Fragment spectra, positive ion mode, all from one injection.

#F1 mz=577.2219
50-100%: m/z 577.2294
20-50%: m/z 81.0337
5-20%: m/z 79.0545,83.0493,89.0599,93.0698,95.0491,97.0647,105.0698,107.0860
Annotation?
Fragments with one fitting formula: 107.0860 C8H11+, 105.0698 C8H9+, 97.0647 C6H9O+, 95.0491 C6H7O+, 93.0698 C7H9+, 89.0599 C4H9O2+, 83.0493 C5H7O+, 81.0337 C5H5O+, 79.0545 C6H7+. Often a marker: 89.0599 (polyethylene glycol unit); isomers are possible. Tentative formulas, best first: C36H33O7+ 0.48. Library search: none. RT = 189 s

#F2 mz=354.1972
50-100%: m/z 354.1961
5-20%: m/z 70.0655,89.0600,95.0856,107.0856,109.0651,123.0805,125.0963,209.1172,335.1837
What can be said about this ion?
Fragments with one fitting formula: 125.0963 C8H13O+, 123.0805 C8H11O+, 109.0651 C7H9O+, 107.0856 C8H11+, 95.0856 C7H11+, 89.0600 C4H9O2+, 70.0655 C4H8N+. Often a marker: 89.0600 (polyethylene glycol unit), 70.0655 (proline immonium); isomers are possible. No confident formula. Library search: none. RT = 189 s

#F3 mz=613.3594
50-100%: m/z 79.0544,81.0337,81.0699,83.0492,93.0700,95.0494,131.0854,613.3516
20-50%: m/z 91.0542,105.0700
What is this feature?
Fragments with one fitting formula: 131.0854 C10H11+, 105.0700 C8H9+, 95.0494 C6H7O+, 93.0700 C7H9+, 91.0542 C7H7+, 83.0492 C5H7O+, 81.0699 C6H9+, 81.0337 C5H5O+, 79.0544 C6H7+. Often a marker: 91.0542 (benzyl or tropylium); isomers are possible. Tentative formulas, best first: C32H53O11+ 0.23. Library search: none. RT = 213 s

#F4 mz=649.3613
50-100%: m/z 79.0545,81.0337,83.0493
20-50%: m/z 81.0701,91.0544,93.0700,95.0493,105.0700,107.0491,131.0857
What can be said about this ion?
Fragments with one fitting formula: 131.0857 C10H11+, 107.0491 C7H7O+, 105.0700 C8H9+, 95.0493 C6H7O+, 93.0700 C7H9+, 91.0544 C7H7+, 83.0493 C5H7O+, 81.0701 C6H9+, 81.0337 C5H5O+, 79.0545 C6H7+. Often a marker: 91.0544 (benzyl or tropylium); isomers are possible. Tentative formulas, best first: C32H57O11S+ 0.16. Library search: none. RT = 236 s

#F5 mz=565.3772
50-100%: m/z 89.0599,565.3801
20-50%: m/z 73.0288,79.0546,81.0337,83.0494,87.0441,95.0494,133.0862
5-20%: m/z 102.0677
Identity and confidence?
Fragments with one fitting formula: 133.0862 C6H13O3+, 95.0494 C6H7O+, 89.0599 C4H9O2+, 87.0441 C4H7O2+, 83.0494 C5H7O+, 81.0337 C5H5O+, 79.0546 C6H7+, 73.0288 C3H5O2+. Often a marker: 133.0862 (polyethylene glycol unit), 89.0599 (polyethylene glycol unit); isomers are possible. No confident formula. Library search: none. RT = 241 s

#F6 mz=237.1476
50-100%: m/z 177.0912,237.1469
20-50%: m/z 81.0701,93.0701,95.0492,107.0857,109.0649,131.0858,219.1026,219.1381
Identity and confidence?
Neutral losses: H2O to 219.1381. Fragments with one fitting formula: 131.0858 C10H11+, 109.0649 C7H9O+, 107.0857 C8H11+, 95.0492 C6H7O+, 93.0701 C7H9+, 81.0701 C6H9+. No confident formula. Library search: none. RT = 245 s

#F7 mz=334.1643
50-100%: m/z 149.0599 [C9H9O2+ (loss of C9H15NO3)]
20-50%: m/z 105.0336 [C7H5O+],168.1020 [C9H14NO2+ (loss of C9H10O3)]
5-20%: m/z 108.0809 [C7H10N+],109.0647 [C7H9O+],110.0603 [C6H8NO+],130.9787,150.0914 [C9H12NO+ (loss of C9H12O4)],311.0583,334.1677 [C18H24NO5+ (precursor)]
Annotation?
Ion C18H24NO5+, likely [M+H]+ of C18H23NO5; structure open. Likely class: Benzene and substituted derivatives. (p = 0.73). RT = 253 s

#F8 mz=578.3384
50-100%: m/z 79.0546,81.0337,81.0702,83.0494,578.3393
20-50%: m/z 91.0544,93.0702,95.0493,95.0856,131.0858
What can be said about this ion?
Fragments with one fitting formula: 131.0858 C10H11+, 95.0856 C7H11+, 95.0493 C6H7O+, 93.0702 C7H9+, 91.0544 C7H7+, 83.0494 C5H7O+, 81.0702 C6H9+, 81.0337 C5H5O+, 79.0546 C6H7+. Often a marker: 91.0544 (benzyl or tropylium); isomers are possible. Tentative formulas, best first: C24H52NO14+ 0.26; C35H49NO4P+ 0.09. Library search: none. RT = 265 s

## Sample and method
MS platform: Q Exactive
This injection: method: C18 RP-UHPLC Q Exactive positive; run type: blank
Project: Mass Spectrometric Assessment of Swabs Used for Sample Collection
